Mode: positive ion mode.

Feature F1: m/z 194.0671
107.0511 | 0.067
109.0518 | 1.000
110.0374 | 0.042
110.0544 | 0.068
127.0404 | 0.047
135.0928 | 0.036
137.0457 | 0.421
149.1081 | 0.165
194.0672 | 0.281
Tentatively Toxoflavin, Cn1ncnc2c(=O)n(C)c(=O)nc1-2 (C7H7N5O2, [M+H]+). Likely class: Diazines. It comes off at 0.4 min.
Assigned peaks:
- 194.0672 = C7H8N5O2+ precursor
- 137.0457 = C5H5N4O+ loss of C2H3NO
- 109.0518 = C4H5N4+ loss of C3H3NO2
Possible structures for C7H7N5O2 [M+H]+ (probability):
- 61% Toxoflavin, Cn1ncnc2c(=O)n(C)c(=O)nc1-2
- 12% Fervenulin, Cn1c(=O)c2ncnnc2n(C)c1=O
- 27% other

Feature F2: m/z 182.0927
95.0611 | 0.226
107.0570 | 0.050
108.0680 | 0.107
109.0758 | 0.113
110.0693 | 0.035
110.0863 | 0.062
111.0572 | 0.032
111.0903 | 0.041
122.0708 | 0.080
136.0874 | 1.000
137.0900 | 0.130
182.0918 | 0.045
Ion formula probably C8H12N3O2+. It comes off at 0.5 min.
Assigned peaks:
- 182.0918 = C8H12N3O2+ precursor
- 136.0874 = C7H10N3+ loss of CH2O2
- 109.0758 = C6H9N2+ loss of C2H3NO2
- 108.0680 = C6H8N2+•
- 95.0611 = C5H7N2+ loss of C3H5NO2

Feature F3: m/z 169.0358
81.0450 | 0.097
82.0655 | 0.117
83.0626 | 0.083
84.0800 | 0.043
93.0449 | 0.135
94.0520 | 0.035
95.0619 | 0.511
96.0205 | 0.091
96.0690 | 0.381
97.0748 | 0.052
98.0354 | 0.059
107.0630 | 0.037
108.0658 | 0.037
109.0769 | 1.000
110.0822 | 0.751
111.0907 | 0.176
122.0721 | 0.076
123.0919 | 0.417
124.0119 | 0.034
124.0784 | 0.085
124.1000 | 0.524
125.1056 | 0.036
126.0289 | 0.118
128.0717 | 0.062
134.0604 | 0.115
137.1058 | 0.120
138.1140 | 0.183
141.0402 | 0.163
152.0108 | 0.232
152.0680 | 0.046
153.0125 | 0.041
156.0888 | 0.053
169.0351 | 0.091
Ion formula probably C5H5N4O3+. The call may need more than this one scan. Much of the strong signal is not assigned to this ion. It comes off at 0.3 min.

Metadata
Source given for the study: food metagenome
Instrument: maXis
Study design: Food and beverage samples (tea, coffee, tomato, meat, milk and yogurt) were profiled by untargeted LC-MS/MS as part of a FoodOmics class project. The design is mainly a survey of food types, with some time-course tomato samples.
Material: beef
Extract: ethanol
Method: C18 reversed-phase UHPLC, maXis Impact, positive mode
Dataset: Sytem wide MS class 2018 FoodOmics - Full
